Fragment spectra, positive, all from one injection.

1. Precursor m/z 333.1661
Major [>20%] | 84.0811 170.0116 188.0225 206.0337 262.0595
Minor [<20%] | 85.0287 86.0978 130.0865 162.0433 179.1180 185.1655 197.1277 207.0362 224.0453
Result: Neutral losses: C8H13NO5 to 130.0865. Small ions: 130.0865 C6H12NO2+, 85.0287 C4H5O2+, 84.0811 C5H10N+. tR 46 s.

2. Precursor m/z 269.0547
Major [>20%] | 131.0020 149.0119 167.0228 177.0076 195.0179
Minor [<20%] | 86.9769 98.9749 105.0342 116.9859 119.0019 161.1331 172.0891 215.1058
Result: Likely metal adduct ion. Estimated probability 0.70. tR 104 s.

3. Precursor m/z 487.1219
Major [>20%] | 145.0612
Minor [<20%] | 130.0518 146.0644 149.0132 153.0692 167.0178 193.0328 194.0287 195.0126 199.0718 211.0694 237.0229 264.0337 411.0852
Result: Small ions: 145.0612 C5H9N2O3+. tR 114 s.

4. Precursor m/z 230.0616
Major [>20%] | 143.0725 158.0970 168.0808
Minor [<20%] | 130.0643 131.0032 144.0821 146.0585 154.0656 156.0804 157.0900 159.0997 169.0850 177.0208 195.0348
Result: Small ions: 156.0804 C11H10N+, 154.0656 C11H8N+. tR 143 s.

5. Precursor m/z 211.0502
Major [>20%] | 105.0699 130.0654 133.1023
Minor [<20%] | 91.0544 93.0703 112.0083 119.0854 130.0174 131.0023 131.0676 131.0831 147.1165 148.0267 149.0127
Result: Small ions: 119.0854 C9H11+, 105.0699 C8H9+, 91.0544 C7H7+. tR 188 s.

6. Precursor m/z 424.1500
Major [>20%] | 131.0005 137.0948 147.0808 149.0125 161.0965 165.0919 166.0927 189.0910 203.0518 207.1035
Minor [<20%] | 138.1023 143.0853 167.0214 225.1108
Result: Small ions: 165.0919 C10H13O2+, 143.0853 C11H11+, 138.1023 C7H12N3+. tR 193 s.

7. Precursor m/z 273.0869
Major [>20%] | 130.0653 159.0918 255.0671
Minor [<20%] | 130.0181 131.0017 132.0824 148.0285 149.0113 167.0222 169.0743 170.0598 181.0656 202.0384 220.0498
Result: Candidate ion formulas, none certain: C14H13N2O4+, score 0.51. If right, neutral C14H12N2O4, [M+H]+. Assuming C14H13N2O4+: peaks explained: 181.0656 C13H9O+, 170.0598 C11H8NO+, 159.0918 C10H11N2+, 130.0653 C9H8N+. tR 250 s.

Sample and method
Source given for the study: food metagenome
Instrument: maXis
Method: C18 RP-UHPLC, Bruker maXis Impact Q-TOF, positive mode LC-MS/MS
Material: food and beverage
Extract: ethanol
Data set: Global Foodomics dataset 3500
